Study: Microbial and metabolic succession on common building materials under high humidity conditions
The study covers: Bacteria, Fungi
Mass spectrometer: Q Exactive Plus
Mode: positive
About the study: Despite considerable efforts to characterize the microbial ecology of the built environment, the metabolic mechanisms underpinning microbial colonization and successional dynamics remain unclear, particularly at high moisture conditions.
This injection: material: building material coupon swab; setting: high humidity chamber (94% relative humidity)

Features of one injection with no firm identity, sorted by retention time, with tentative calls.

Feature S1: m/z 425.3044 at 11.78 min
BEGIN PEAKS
69.0706: 7 C5H9+
83.0858: 8 C6H11+
134.0214: 7
160.8753: 6
179.0869: 7
203.7735: 8
215.2041: 7
244.1456: 100 C16H20O2+•
245.1502: 11
264.1864: 7
283.1736: 7
408.3043: 71 C28H40O2+•
409.3053: 9
END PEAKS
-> Ion C28H41O3+, likely [M+H]+ of C28H40O3; structure open. A better scan would help confirm this. (p = 0.85).
Possible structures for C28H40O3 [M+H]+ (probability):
CC(C)C(C)C=CC(C)C1CCC2(OO)C3=C(CCC12C)C1(C)CCC(=O)C=C1C=C3 15%
not listed 85%

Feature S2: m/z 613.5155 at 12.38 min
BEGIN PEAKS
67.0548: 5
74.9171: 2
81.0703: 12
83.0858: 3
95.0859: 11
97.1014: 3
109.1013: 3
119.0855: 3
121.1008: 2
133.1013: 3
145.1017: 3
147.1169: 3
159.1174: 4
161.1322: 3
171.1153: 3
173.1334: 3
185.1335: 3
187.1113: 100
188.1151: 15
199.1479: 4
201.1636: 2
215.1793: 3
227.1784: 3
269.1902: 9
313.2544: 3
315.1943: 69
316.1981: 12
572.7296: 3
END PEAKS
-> Tentative formulas, best first: C35H69N2O6+ (score 0.13, explains 91%). By mass alone: 95.0859 C7H11+, 81.0703 C6H9+.

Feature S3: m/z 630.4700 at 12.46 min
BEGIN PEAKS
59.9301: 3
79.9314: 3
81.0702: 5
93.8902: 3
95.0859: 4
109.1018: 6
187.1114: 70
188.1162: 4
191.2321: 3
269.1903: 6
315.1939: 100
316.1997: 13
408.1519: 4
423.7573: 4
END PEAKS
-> Best ion formula, uncertain: C38H64NO6+. This ion alone may not settle the call.

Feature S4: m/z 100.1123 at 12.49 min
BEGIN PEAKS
55.0549: 22 C4H7+ (C2H7N lost)
59.0609: 83
76.9172: 12
83.0861: 100 C6H11+ (NH3 lost)
85.9247: 11
100.1124: 83 C6H14N+ precursor
END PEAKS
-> Composition C6H14N+; not identified further. Class: Organonitrogen compounds. A better scan would help confirm this. (p = 0.98)

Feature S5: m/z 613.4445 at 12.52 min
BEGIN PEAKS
52.9513: 5
72.9180: 5
136.1397: 6
144.1033: 6
149.8324: 6
187.1116: 100 C13H15O+
188.1136: 7
315.1944: 93 C20H27O3+
399.8593: 8
550.9680: 10
END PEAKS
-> Ion C38H61O6+, likely [M+H]+ of C38H60O6; structure open. A better scan would help confirm this. (p = 0.83)

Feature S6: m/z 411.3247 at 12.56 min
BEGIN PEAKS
57.0706: 14 C4H9+
69.0704: 100 C5H9+
70.0738: 13
81.0703: 13 C6H9+
83.0859: 27 C6H11+
95.0861: 5 C7H11+
107.0855: 4 C8H11+
109.1016: 11 C8H13+
123.1169: 5 C9H15+
133.1012: 6 C10H13+
135.0801: 36 C9H11O+
135.1171: 4 C10H15+
147.0804: 6 C10H11O+
149.1323: 4 C11H17+
173.0961: 18 C12H13O+
189.0905: 21 C12H13O2+
190.0947: 15
191.1068: 27 C12H15O2+
229.1575: 25
269.1901: 6 C19H25O+
284.1728: 6
285.1841: 6 C19H25O2+
286.1889: 6
287.1995: 6 C19H27O2+
353.2822: 72
354.2865: 16
393.3168: 5 C28H41O+ (H2O lost)
411.3255: 25 C28H43O2+ precursor
END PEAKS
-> Ion C28H43O2+, likely [M+H]+ of C28H42O2; structure open. (p = 0.86).
Possible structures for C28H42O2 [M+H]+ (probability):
CC(C)C(C)C=CC(C)C1CCC2C3=C(CCC21C)C1(C)CCC(O)CC1=CC3=O 10%
not listed 90%

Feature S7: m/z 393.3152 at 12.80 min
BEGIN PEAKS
54.0365: 4
57.0706: 7 C4H9+
62.9639: 5
69.0706: 41 C5H9+
71.9608: 4
72.9632: 4
79.8745: 4
82.0414: 4
83.0859: 6 C6H11+
109.1016: 5 C8H13+
149.0232: 33
150.0264: 7
173.0957: 39 C12H13O+
212.9881: 6
245.1053: 6
267.1740: 21 C19H23O+
268.1815: 100 C19H24O+•
269.1869: 11
282.7405: 5
286.8325: 6
393.3152: 100 C28H41O+ precursor
END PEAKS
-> Best ion formula, uncertain: C28H41O+. A better scan would help confirm this. (p = 0.66).
Possible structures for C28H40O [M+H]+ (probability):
Ergosta-4,6,8(14),22-tetraen-3-one, CC(C)C(C)C=CC(C)C1CCC2=C3C=CC4=CC(=O)CCC4(C)C3CCC21C 41%
not listed 59%

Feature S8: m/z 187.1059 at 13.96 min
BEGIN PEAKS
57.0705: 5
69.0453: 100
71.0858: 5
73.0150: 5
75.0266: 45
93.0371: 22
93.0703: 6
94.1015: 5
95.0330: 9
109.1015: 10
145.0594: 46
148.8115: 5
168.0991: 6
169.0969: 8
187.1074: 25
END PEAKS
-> Losses from the precursor: C3H6 to 145.0594.

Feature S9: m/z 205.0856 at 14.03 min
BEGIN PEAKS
57.0706: 11 C4H9+
87.0446: 10 C4H7O2+
145.1924: 2
149.0231: 100 C8H5O3+ (C4H8 lost)
150.0271: 5
END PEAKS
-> Tentatively Monobutyl phthalate, CCCCOC(=O)c1ccccc1C(=O)O (C12H14O4, [M+H-H2O]+). (p = 0.66).
Possible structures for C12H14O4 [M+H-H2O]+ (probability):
Monobutyl phthalate, CCCCOC(=O)c1ccccc1C(=O)O 66%
not listed 34%

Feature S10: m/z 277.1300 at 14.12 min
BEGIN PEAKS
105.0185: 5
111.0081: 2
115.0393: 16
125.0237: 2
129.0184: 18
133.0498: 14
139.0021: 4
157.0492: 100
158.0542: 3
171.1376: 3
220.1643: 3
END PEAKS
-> By mass alone: 133.0498 C5H9O4+, 115.0393 C5H7O3+.

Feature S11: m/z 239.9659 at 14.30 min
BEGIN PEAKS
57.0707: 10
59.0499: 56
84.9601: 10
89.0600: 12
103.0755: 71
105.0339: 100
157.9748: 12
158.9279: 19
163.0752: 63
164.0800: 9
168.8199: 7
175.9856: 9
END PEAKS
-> No confident match or formula.

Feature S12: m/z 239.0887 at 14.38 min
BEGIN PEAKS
59.0497: 42 C3H7O+
81.0704: 5 C6H9+
84.9601: 23
89.0600: 8 C4H9O2+
94.0371: 4
95.0859: 4 C7H11+
103.0753: 8 C5H11O2+
105.0336: 100 C7H5O+
109.1013: 4
123.0799: 4
149.0593: 8 C9H9O2+ (CH7NaO3 lost)
155.9738: 4
157.8951: 4
163.0748: 86 C10H11O2+ (H5NaO3 lost)
183.9631: 7
187.9095: 4
198.0429: 6
216.0551: 7
239.0878: 29 C10H16NaO5+ precursor
END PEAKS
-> Tentatively Lactone G (AA-DEG), O=C1CCCCC(=O)OCCOCCO1 or a related isomer (C10H16O5, [M+Na]+). This ion alone may not settle the call. (p = 0.50)
